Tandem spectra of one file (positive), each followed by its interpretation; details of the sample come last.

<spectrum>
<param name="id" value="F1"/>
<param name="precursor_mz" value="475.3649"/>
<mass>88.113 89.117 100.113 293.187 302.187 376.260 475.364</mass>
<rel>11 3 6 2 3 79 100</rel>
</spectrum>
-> Low-mass fragments fit 100.113 C6H14N+, 88.113 C5H14N+. No formula scored well. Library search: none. Elutes at 0.5 min.

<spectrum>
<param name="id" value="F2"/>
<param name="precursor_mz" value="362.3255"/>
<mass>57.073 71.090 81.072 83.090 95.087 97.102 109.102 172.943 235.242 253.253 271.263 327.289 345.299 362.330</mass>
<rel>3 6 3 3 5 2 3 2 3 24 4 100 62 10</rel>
<ion>"" "" "" "" "C7H11+" "" "" "" "" "C17H33O+ (loss of C3H11NO3)" "" "C20H39O3+ (loss of H2O + NH3)" "C20H41O4+ (loss of NH3)" "C20H44NO4+ (precursor)"</ion>
</spectrum>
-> Likely the lipid MG 17:0 (C20H40O4, [M+NH4]+). Elutes at 3.0 min.

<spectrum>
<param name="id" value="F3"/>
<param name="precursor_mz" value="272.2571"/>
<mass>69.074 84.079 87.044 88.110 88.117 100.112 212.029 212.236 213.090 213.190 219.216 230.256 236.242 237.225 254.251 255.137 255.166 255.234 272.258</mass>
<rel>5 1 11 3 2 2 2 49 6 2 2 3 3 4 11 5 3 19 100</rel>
<ion>"" "" "C4H7O2+ (loss of C12H27N)" "" "" "C6H14N+ (loss of C10H20O2)" "" "C14H30N+ (loss of C2H4O2)" "" "" "" "" "" "" "" "" "" "C16H31O2+ (loss of NH3)" "C16H34NO2+ (precursor)"</ion>
</spectrum>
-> Best ion formula, uncertain: C16H34NO2+. A better scan would help confirm this. Elutes at 1.2 min.
Possible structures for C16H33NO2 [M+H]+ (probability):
  0.09 Myristoyl Ethanolamide, CCCCCCCCCCCCCC(=O)NCCO
  0.91 not listed

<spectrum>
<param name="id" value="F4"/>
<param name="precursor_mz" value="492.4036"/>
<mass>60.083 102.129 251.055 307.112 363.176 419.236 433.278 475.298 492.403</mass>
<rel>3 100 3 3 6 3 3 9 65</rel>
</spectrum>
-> Best ion formula, uncertain: C30H54NO4+. A better scan would help confirm this. Elutes at 3.5 min.

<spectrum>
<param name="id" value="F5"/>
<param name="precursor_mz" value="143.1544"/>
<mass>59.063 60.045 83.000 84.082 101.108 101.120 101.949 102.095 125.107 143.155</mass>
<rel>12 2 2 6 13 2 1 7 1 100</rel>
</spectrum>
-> Likely formula C8H18N2 ([M+H]+, ion C8H19N2+). Elutes at 0.9 min.

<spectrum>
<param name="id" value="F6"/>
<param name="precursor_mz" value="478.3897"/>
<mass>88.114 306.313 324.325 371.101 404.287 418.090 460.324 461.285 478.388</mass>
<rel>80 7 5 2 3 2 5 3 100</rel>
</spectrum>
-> The ion is C29H52NO4+. A better scan would help confirm this. Elutes at 2.6 min.

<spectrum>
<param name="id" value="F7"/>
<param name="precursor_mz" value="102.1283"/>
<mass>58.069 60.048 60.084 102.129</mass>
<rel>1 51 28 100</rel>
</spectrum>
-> Best ion formula, uncertain: C6H16N+. Elutes at 1.1 min.

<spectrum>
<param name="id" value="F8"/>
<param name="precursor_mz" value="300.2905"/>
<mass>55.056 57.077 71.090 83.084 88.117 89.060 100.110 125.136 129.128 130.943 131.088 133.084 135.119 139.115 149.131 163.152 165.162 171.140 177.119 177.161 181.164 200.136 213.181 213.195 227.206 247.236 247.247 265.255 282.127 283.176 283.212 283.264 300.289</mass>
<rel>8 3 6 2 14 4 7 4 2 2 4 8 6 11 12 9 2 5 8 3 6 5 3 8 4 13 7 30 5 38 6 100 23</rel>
<ion>"" "" "" "" "" "" "" "" "" "" "" "" "" "" "" "" "" "" "" "" "" "" "" "" "" "" "" "C18H33O+ (loss of H2O + NH3)" "" "" "" "C18H35O2+ (loss of NH3)" "C18H38NO2+ (precursor)"</ion>
</spectrum>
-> The ion is C18H38NO2+. A better scan would help confirm this. Elutes at 3.3 min.

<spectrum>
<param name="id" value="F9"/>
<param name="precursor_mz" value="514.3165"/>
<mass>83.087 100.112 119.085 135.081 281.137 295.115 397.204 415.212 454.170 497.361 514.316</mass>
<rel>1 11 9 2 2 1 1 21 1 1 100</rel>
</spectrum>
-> Low-mass fragments fit 100.112 C6H14N+. Ranked ion formulas (unconfirmed): C27H48NO6S+ (80% of fragment height); C30H44NO6+ (80% of fragment height). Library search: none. Elutes at 0.8 min.

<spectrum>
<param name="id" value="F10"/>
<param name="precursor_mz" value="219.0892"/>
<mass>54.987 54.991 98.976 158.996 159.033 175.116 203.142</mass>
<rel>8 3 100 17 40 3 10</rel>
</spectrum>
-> Likely metal adduct ion. Elutes at 0.9 min.

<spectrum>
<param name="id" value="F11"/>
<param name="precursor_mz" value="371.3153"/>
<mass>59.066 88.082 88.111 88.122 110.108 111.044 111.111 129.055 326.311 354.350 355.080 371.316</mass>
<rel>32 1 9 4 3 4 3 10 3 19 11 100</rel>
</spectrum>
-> Best ion formula, uncertain: C22H43O4+. This spectrum alone may not be enough to confirm it. Elutes at 2.8 min.

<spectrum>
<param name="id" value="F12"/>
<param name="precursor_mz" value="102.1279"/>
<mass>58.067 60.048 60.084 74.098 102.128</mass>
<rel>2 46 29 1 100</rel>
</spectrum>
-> Best ion formula, uncertain: C6H16N+. Elutes at 2.7 min.

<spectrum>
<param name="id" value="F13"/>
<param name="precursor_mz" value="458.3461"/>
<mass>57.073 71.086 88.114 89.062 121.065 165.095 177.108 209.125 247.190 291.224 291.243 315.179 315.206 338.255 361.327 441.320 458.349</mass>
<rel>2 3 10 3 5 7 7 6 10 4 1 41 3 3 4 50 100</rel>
<ion>"" "C5H11+" "" "" "C8H9O+" "" "" "" "C13H27O4+" "" "" "C16H27O6+ (loss of C9H21N)" "" "C16H36NO6+ (loss of C9H12)" "" "C25H45O6+ (loss of NH3)" "C25H48NO6+ (precursor)"</ion>
</spectrum>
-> Likely formula C25H44O6 ([M+NH4]+, ion C25H48NO6+). Class: Benzene and substituted derivatives. A better scan would help confirm this. Elutes at 1.4 min.
Possible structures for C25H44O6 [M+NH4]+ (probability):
  0.45 CCCCCCC(C)(C)c1ccc(OCCOCCOCCOCCOCCO)cc1
  0.05 CCCCCCCCCc1ccc(OCCOCCOCCOCCOCCO)cc1
  0.03 CCC(C)CCC(CC)c1ccc(OCCOCCOCCOCCOCCO)cc1
  0.03 CCCCCC(C)(CC)c1ccc(OCCOCCOCCOCCOCCO)cc1
  0.44 not listed

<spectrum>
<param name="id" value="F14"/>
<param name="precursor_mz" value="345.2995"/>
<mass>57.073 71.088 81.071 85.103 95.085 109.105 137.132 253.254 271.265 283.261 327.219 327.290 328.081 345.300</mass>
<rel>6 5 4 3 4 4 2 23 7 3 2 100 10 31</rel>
<ion>"" "" "" "" "C7H11+" "" "" "C17H33O+ (loss of C3H8O3)" "C17H35O2+ (loss of C3H6O2)" "" "" "C20H39O3+ (loss of H2O)" "" "C20H41O4+ (precursor)"</ion>
</spectrum>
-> Tentatively the lipid MG 17:0 (C20H40O4, [M+H]+). Elutes at 3.1 min.

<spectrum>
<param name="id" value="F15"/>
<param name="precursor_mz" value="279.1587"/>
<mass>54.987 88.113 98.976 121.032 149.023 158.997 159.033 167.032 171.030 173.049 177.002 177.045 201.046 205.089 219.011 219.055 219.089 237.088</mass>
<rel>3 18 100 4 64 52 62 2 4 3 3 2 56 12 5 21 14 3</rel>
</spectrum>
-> Best ion formula, uncertain: C16H23O4+. Possibly formed in the source. Much of the strong signal is not assigned to this ion. Elutes at 3.4 min.

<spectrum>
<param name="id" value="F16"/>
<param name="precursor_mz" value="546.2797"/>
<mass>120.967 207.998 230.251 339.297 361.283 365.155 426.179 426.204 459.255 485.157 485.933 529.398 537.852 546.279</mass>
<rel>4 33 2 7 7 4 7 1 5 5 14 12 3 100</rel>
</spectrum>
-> Tentatively the lipid LPS 18:1 (C24H46NO9P, [M+Na]+). Elutes at 1.0 min.

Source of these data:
Sample: run type: pooled QC
Dataset: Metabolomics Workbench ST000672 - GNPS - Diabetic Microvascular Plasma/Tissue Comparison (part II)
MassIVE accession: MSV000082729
